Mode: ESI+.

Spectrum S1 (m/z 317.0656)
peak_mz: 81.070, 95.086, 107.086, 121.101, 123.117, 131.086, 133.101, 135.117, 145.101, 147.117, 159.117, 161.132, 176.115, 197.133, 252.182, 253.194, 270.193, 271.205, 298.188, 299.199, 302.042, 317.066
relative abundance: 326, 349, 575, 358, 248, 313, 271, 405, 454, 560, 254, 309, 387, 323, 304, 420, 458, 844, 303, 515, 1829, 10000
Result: Best ion formula, uncertain: C16H13O7+. RT = 3.9 min

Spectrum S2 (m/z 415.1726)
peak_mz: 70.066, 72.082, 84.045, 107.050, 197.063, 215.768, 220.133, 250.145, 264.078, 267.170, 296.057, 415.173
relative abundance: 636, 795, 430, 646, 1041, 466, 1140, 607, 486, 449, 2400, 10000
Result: By mass alone: 107.050 C7H7O+, 84.045 C4H6NO+, 70.066 C4H8N+. No confident formula. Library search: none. RT = 3.3 min

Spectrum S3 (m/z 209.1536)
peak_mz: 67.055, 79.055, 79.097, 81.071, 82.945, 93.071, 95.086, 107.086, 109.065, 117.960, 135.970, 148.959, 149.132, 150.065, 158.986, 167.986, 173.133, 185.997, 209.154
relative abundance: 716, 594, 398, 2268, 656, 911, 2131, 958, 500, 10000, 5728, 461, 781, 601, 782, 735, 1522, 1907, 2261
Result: Best ion formula, uncertain: C13H21O2+. Much of the strong signal is not assigned to this ion. RT = 8.3 min

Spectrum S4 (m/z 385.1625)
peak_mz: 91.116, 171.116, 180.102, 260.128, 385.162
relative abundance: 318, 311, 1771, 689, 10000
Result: Best ion formula, uncertain: C20H26NaO6+. This ion alone may not settle the call. RT = 3.2 min

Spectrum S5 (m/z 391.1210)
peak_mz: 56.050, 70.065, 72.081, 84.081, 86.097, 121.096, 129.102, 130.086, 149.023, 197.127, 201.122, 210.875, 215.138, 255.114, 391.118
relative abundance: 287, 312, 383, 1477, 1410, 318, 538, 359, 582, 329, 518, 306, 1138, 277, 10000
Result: By mass alone: 130.086 C6H12NO2+, 86.097 C5H12N+, 84.081 C5H10N+, 72.081 C4H10N+, 70.065 C4H8N+, 56.050 C3H6N+. No confident formula. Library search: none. RT = 0.5 min

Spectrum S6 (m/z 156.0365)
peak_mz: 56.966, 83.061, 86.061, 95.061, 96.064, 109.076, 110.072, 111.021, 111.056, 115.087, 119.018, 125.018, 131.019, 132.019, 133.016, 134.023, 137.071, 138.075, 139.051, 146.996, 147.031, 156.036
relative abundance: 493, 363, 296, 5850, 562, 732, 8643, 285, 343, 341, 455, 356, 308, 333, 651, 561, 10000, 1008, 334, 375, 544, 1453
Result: By mass alone: 95.061 C5H7N2+. No confident formula. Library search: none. RT = 0.4 min

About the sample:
Sample origin: Rattus norvegicus
Acquired on: Q Exactive
Time: time point 2
Material: feces
Treatment: prebiotic diet (GOS and polydextrose)
Method: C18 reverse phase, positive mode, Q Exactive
Latitude and longitude as deposited: 42.06 N, 87.67 W
Extract: methanol-water methanol-water (1:1)
Strain: Sprague Dawley
Project: ONR Primary - Stool and Plasma
